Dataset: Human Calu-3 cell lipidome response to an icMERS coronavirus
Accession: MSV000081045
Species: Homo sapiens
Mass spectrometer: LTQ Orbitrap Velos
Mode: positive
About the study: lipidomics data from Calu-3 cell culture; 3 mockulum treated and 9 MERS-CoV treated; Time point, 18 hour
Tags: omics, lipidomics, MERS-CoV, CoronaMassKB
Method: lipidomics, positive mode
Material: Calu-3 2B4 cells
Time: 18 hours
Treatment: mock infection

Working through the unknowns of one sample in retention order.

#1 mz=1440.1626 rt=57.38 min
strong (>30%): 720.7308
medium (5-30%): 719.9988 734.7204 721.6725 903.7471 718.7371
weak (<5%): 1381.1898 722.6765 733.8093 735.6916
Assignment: Best ion formula, uncertain: C80H165N2O14P2+. Another ion of the same compound would help confirm this. Much of the strong signal is not assigned to this ion.

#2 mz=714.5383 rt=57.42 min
strong (>30%): 378.3246
medium (5-30%): 337.3223 696.6652 364.3029 376.3192 [C24H42NO2+] 390.3419
weak (<5%): 351.3258 573.6025 339.3464
Assignment: Best ion formula, uncertain: C40H77NO7P+. Class: Glycerophospholipids. This scan alone may not settle the call. Confidence 0.84.

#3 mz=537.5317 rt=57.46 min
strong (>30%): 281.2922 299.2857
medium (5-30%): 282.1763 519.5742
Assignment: Best ion formula, uncertain: C34H69N2O2+. Much of the strong signal is not assigned to this ion.

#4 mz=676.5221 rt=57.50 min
strong (>30%): 364.2461 [C21H34NO4+]
medium (5-30%): 313.2471 658.5583 392.2936
Assignment: Tentatively the lipid PE O-32:1 (C37H74NO7P, [M+H]+). This scan alone may not settle the call. Confidence 0.67.

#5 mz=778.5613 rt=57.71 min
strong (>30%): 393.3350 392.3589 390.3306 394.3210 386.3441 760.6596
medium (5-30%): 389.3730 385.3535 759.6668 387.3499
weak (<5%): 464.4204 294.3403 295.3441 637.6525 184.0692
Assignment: Best ion formula, uncertain: C45H79NO7P+. What was isolated is the M+2 isotope of that ion.

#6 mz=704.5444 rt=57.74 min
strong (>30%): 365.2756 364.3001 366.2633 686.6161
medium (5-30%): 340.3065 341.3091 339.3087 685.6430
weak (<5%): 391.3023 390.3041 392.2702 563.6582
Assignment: Best ion formula, uncertain: C39H77NO7P+. What was isolated is the M+2 isotope of that ion.

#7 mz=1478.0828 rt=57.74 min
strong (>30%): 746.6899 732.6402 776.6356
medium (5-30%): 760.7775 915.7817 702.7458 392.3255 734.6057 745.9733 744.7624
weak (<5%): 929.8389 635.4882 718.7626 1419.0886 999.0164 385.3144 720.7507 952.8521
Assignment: Best ion formula, uncertain: C82H156N2NaO14P2+. Another ion of the same compound would help confirm this. Much of the strong signal is not assigned to this ion.

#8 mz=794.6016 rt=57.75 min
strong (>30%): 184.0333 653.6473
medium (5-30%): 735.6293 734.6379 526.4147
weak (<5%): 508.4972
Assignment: Best ion formula, uncertain: C46H85NO7P+. This scan alone may not settle the call. Much of the strong signal is not assigned to this ion.
